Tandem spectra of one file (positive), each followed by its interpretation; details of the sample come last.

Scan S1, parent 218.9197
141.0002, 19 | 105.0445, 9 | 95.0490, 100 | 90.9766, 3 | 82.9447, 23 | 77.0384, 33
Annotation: Unassigned. tR 342 s.

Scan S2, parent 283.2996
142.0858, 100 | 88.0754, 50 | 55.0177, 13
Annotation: Small ions: 55.0177 C3H3O+. tR 161 s.

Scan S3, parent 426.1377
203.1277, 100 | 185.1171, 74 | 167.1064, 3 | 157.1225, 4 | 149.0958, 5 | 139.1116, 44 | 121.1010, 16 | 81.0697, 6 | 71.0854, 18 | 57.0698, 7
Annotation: Small ions: 139.1116 C9H15O+, 121.1010 C9H13+, 81.0697 C6H9+, 71.0854 C5H11+, 57.0698 C4H9+. Formula candidates: C23H24NO5S+ (91% of fragment height); C17H25NNaO10+ (89% of fragment height). tR 104 s.

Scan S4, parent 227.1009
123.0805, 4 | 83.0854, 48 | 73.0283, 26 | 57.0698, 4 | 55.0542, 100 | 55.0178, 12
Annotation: Small ions: 83.0854 C6H11+, 73.0283 C3H5O2+, 55.0542 C4H7+, 55.0178 C3H3O+. tR 38 s.

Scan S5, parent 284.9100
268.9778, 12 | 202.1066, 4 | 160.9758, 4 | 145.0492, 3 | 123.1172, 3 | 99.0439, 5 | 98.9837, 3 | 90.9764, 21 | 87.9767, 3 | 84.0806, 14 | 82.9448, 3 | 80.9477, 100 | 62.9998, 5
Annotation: Reads as inorganic or metal-containing ion. tR 561 s.

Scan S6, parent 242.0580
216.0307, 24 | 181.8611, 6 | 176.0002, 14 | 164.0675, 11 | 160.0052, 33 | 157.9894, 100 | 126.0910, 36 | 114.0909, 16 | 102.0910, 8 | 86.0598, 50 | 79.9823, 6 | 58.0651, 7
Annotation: Small ions: 126.0910 C7H12NO+, 114.0909 C6H12NO+, 86.0598 C4H8NO+, 58.0651 C3H8N+. tR 299 s.

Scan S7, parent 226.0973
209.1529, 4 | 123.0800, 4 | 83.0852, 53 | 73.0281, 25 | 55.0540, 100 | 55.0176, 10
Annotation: Small ions: 83.0852 C6H11+, 55.0540 C4H7+, 55.0176 C3H3O+. tR 72 s.

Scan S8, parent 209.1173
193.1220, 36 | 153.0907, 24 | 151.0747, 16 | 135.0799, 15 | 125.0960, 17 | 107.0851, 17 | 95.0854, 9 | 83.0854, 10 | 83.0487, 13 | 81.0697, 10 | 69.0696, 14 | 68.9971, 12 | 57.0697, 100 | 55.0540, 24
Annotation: C12H17O3+; most likely C12H16O3 as [M+H]+. No structure assigned. tR 216 s.
Assigned peaks: m/z 153.0907 C9H13O2+ (C3H4O lost) | m/z 151.0747 C9H11O2+ (C3H6O lost) | m/z 135.0799 C9H11O+ (C3H6O2 lost) | m/z 125.0960 C8H13O+ (C4H4O2 lost) | m/z 107.0851 C8H11+ | m/z 95.0854 C7H11+ | m/z 83.0854 C6H11+ | m/z 83.0487 C5H7O+ | m/z 81.0697 C6H9+ | m/z 69.0696 C5H9+ | m/z 68.9971 C3HO2+ | m/z 57.0697 C4H9+ | m/z 55.0540 C4H7+

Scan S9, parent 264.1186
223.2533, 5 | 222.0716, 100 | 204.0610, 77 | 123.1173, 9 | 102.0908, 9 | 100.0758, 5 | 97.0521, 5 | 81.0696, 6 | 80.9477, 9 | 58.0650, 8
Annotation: Precursor loses C3H6 to 222.0716. Small ions: 102.0908 C5H12NO+, 81.0696 C6H9+, 58.0650 C3H8N+. tR 522 s.

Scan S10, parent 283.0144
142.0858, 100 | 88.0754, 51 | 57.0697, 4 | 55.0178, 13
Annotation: Small ions: 55.0178 C3H3O+. tR 232 s.

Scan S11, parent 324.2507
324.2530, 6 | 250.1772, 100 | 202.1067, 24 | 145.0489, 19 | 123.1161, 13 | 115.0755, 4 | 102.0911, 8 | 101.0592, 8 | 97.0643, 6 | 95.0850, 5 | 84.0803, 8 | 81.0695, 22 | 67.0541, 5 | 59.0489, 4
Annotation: Small ions: 123.1161 C9H15+, 102.0911 C5H12NO+, 101.0592 C5H9O2+, 97.0643 C6H9O+, 84.0803 C5H10N+, 81.0695 C6H9+. tR 586 s.

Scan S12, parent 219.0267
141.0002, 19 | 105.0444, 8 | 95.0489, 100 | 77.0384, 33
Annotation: Small ions: 95.0489 C6H7O+, 77.0384 C6H5+. tR 280 s.

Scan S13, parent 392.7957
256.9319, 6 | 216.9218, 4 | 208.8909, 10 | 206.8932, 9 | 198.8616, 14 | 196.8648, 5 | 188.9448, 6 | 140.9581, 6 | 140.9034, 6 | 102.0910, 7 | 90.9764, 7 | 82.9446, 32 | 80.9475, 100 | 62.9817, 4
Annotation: Reads as inorganic or metal-containing ion. tR 447 s.

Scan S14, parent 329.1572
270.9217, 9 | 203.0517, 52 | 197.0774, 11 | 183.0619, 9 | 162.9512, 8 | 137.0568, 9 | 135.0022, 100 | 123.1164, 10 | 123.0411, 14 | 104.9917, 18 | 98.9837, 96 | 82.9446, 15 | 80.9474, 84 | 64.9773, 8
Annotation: Small ions: 123.1164 C9H15+. tR 483 s.

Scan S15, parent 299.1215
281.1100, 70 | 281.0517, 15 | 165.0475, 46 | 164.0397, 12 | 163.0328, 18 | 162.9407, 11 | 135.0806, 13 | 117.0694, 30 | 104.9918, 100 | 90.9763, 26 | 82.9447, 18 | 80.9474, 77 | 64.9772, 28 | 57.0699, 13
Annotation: Precursor loses H2O to 281.1100. Small ions: 135.0806 C9H11O+, 117.0694 C9H9+, 57.0699 C4H9+. tR 495 s.

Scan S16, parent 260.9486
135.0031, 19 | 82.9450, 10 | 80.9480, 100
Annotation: Reads as inorganic or metal-containing ion. tR 556 s.

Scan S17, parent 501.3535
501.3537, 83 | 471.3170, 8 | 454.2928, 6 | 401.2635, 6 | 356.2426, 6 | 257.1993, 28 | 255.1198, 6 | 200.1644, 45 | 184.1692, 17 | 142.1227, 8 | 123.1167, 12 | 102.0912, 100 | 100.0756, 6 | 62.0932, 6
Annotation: Small ions: 142.1227 C8H16NO+, 123.1167 C9H15+, 102.0912 C5H12NO+, 100.0756 C5H10NO+. Formula candidates: C26H49N2O7+ (67% of fragment height). tR 576 s.

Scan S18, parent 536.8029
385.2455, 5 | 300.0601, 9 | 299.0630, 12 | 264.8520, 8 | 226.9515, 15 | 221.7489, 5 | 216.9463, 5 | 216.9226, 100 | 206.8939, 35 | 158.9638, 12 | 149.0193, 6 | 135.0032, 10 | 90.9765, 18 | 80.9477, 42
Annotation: Reads as inorganic or metal-containing ion. tR 380 s.

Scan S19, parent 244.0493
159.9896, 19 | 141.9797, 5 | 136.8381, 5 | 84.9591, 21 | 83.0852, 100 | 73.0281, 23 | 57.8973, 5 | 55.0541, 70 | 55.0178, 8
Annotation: Small ions: 83.0852 C6H11+, 73.0281 C3H5O2+, 55.0541 C4H7+, 55.0178 C3H3O+. Formula candidates: C6H14NO7S+ (68% of fragment height). tR 155 s.

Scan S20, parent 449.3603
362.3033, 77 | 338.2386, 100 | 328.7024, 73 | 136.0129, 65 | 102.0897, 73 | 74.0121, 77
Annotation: Ion formula C26H50NaO4+; adduct and structure open. Another ion of the same compound would help confirm this. Much of the strong signal is not assigned to this ion. tR 283 s.

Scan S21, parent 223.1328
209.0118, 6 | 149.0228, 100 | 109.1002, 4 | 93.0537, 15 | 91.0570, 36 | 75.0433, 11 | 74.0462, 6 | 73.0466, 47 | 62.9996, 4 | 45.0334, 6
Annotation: Small ions: 75.0433 C3H7O2+, 45.0334 C2H5O+. tR 26 s.

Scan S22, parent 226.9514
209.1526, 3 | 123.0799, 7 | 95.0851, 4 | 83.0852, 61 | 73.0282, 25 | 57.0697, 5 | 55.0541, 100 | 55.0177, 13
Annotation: Unknown. tR 136 s.

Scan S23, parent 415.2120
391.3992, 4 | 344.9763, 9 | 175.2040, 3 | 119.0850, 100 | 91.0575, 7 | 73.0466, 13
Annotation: Tentative composition C24H31O6+. tR 154 s.
Assigned peaks: m/z 119.0850 C9H11+
Possible structures (probability): Schizandrin, COc1cc2c(c(OC)c1OC)-c1c(cc(OC)c(OC)c1OC)CC(C)(O)C(C)C2 as [M+H-H2O]+ 0.47 | Dimethyldibenzylidene sorbitol, Cc1ccc(C2OC3COC(c4ccc(C)c(C)c4)OC3C(C(O)CO)O2)cc1C as [M+H]+ 0.03 | CCc1ccc(C2OC3COC(c4ccc(CC)cc4)OC3C(C(O)CO)O2)cc1 as [M+H]+ 0.03 | something else 0.47

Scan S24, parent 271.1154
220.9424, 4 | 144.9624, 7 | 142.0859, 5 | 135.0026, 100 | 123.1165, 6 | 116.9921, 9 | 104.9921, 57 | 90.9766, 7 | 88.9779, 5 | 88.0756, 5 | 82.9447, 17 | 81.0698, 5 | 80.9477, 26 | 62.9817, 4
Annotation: Small ions: 123.1165 C9H15+, 88.0756 C4H10NO+, 81.0698 C6H9+. tR 492 s.

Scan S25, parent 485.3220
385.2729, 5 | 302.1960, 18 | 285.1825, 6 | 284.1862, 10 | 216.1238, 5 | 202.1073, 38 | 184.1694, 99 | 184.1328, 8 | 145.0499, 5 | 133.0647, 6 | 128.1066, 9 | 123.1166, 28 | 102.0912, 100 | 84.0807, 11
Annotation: Small ions: 128.1066 C7H14NO+, 123.1166 C9H15+, 102.0912 C5H12NO+, 84.0807 C5H10N+. tR 579 s.

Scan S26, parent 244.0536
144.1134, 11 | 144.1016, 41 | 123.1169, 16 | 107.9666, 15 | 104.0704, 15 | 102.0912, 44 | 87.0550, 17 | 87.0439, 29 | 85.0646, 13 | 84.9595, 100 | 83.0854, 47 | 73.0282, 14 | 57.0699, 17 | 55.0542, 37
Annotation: Small ions: 87.0550 C3H7N2O+. tR 495 s.

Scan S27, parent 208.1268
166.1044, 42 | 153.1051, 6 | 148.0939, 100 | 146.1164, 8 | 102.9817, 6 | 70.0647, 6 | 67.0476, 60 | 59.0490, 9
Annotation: Small ions: 70.0647 C4H8N+. tR 506 s.

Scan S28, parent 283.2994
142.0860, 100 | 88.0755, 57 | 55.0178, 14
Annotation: Small ions: 55.0178 C3H3O+. tR 128 s.

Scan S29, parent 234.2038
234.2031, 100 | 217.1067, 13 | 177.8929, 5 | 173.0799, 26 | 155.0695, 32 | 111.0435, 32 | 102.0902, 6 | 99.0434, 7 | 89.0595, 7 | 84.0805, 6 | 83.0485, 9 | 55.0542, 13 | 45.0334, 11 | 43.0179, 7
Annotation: Not annotated. tR 586 s.

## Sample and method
Source: Homo sapiens
Instrument: Orbitrap Eclipse
Study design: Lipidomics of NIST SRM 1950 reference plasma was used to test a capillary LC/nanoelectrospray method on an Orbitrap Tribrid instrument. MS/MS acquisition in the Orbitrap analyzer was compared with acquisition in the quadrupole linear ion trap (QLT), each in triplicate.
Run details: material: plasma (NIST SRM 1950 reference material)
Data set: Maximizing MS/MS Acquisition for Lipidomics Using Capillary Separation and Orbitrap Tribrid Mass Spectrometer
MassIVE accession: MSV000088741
